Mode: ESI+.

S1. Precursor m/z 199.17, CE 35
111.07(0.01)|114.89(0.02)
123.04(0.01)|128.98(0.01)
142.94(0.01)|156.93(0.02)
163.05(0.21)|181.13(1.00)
Composition C12H23O2+; not identified further. This scan alone may not settle the call. Retention 71.8 min.

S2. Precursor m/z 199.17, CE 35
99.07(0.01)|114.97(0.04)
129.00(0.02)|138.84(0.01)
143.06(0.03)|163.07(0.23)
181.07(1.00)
Composition C12H23O2+; not identified further. This scan alone may not settle the call. Retention 71.8 min.

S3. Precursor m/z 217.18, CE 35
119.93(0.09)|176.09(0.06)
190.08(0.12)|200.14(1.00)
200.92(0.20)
Best ion formula, uncertain: C12H25O3+. Another ion of the same compound would help confirm this. Retention 71.9 min.

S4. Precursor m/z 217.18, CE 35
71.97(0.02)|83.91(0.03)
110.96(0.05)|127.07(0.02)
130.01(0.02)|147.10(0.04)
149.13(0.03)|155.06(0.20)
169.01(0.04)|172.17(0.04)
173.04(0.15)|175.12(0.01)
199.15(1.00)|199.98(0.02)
Composition C12H25O3+; not identified further. Another ion of the same compound would help confirm this. Retention 72.2 min.

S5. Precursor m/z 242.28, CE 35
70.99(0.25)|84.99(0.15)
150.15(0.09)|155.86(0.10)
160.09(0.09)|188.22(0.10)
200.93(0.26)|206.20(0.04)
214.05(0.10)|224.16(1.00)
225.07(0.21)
Best ion formula, uncertain: C16H36N+. Retention 72.2 min.

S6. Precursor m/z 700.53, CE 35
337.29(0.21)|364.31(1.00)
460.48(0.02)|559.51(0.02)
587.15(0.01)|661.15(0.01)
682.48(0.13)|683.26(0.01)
Best ion formula, uncertain: C39H75NO7P+. Another ion of the same compound would help confirm this. Retention 72.3 min.

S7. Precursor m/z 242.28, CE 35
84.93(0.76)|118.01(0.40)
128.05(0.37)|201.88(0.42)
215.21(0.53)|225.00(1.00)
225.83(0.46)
Best ion formula, uncertain: C16H36N+. Retention 72.3 min.

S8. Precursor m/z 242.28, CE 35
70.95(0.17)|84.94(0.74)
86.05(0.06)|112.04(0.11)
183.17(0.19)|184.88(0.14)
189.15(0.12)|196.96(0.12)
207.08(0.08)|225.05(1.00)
Best ion formula, uncertain: C16H36N+. Retention 72.3 min.

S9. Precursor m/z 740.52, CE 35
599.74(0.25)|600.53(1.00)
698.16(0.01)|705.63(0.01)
A weak lead: PE 34:1, C39H76NO8P, [M+Na]+. Another ion of the same compound would help confirm this. Estimated probability 0.67. Retention 72.4 min.

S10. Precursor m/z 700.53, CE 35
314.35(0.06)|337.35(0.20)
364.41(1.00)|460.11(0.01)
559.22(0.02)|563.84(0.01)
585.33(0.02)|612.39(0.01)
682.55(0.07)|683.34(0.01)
Best ion formula, uncertain: C39H75NO7P+. Another ion of the same compound would help confirm this. Retention 72.4 min.

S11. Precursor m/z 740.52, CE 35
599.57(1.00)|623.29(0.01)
A weak lead: PE 34:1, C39H76NO8P, [M+Na]+. Another ion of the same compound would help confirm this. Estimated probability 0.67. Retention 72.4 min.

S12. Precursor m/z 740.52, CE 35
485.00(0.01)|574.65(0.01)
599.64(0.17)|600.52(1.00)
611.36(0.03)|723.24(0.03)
Best ion formula, uncertain: C41H75NO8P+. Retention 72.4 min.

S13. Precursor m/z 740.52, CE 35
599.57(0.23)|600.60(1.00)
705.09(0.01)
Best ion formula, uncertain: C39H76NNaO8P+. Another ion of the same compound would help confirm this. Retention 72.4 min.

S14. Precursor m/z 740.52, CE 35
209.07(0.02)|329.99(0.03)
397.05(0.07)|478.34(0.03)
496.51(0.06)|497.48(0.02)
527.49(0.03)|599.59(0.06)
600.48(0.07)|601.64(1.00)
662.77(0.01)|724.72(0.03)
Best ion formula, uncertain: C39H76NNaO8P+. Another ion of the same compound would help confirm this. Retention 72.5 min.

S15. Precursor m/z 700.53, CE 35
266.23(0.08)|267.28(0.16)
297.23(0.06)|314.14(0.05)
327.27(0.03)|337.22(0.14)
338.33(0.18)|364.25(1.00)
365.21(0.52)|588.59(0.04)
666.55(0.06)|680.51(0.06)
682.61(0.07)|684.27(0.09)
Best ion formula, uncertain: C39H75NO7P+. Another ion of the same compound would help confirm this. Estimated probability 0.63. Retention 72.5 min.

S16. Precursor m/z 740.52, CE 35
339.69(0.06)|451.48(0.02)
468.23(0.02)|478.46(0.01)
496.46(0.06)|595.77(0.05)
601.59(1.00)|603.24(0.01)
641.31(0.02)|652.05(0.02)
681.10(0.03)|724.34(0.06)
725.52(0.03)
Best ion formula, uncertain: C39H76NNaO8P+. Another ion of the same compound would help confirm this. Retention 72.5 min.

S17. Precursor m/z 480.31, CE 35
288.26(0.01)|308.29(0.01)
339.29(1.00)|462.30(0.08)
Composition C23H47NO7P+; not identified further. The spectrum may be mixed. Retention 72.5 min.

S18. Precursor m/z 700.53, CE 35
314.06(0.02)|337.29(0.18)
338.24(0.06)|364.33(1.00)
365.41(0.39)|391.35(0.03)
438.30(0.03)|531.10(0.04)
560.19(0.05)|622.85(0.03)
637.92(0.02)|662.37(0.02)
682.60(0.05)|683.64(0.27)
Best ion formula, uncertain: C39H75NO7P+. Another ion of the same compound would help confirm this. Estimated probability 0.65. Retention 72.5 min.

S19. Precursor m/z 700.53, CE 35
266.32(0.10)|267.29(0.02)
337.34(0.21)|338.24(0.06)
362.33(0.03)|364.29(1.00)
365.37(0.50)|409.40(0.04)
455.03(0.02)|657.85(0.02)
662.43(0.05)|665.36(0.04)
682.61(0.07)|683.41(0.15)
Best ion formula, uncertain: C39H75NO7P+. Another ion of the same compound would help confirm this. Estimated probability 0.63. Retention 72.5 min.

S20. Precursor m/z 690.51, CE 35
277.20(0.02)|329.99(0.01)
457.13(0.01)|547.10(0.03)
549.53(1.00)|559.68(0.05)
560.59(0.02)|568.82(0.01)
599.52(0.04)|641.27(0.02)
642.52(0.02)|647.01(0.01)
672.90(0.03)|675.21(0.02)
Reads as inorganic or metal-containing ion. Estimated probability 0.65. The spectrum may be mixed. Retention 72.6 min.

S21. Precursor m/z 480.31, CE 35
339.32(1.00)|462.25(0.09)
Composition C23H47NO7P+; not identified further. Class: Glycerophospholipids. This scan alone may not settle the call. Estimated probability 0.98. The spectrum may be mixed. Retention 72.6 min.

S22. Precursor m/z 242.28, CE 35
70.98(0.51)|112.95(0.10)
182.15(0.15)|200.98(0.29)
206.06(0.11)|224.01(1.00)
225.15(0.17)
Best ion formula, uncertain: C16H36N+. Retention 72.6 min.

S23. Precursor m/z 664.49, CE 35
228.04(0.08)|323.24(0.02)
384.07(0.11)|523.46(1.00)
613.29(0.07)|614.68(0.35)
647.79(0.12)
Best ion formula, uncertain: C35H71NO8P+. Estimated probability 0.75. Retention 72.7 min.

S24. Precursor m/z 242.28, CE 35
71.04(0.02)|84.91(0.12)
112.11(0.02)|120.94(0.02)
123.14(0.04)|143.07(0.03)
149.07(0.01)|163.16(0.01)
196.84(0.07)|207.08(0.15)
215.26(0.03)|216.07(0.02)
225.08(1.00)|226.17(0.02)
Best ion formula, uncertain: C16H36N+. Retention 72.7 min.

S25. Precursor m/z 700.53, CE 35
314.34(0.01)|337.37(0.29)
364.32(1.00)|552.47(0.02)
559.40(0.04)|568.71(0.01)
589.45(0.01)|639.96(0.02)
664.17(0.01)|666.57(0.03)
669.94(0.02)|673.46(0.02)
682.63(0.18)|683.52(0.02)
Best ion formula, uncertain: C39H75NO7P+. Another ion of the same compound would help confirm this. Estimated probability 0.53. Retention 72.7 min.

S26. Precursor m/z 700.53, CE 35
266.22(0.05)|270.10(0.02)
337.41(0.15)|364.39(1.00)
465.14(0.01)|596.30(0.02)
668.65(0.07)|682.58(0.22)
Best ion formula, uncertain: C39H75NO7P+. Another ion of the same compound would help confirm this. Estimated probability 0.65. Retention 72.8 min.

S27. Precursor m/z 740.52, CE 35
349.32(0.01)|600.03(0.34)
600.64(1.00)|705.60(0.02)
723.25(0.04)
Best ion formula, uncertain: C39H76NNaO8P+. Another ion of the same compound would help confirm this. Retention 72.8 min.

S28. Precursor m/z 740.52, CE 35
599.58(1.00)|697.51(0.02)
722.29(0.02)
Best ion formula, uncertain: C39H76NNaO8P+. Another ion of the same compound would help confirm this. Retention 72.8 min.

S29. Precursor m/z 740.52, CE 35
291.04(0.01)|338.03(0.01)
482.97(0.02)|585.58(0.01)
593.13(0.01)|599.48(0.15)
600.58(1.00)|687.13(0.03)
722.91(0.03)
Best ion formula, uncertain: C39H76NNaO8P+. Another ion of the same compound would help confirm this. Retention 72.8 min.

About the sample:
Listed for the study as a whole: food metagenome, blank sample
MS platform: LTQ-FT (Thermo Fisher Scientific)
Run details: food: Cheeses (processed); organism: food metagenome
Data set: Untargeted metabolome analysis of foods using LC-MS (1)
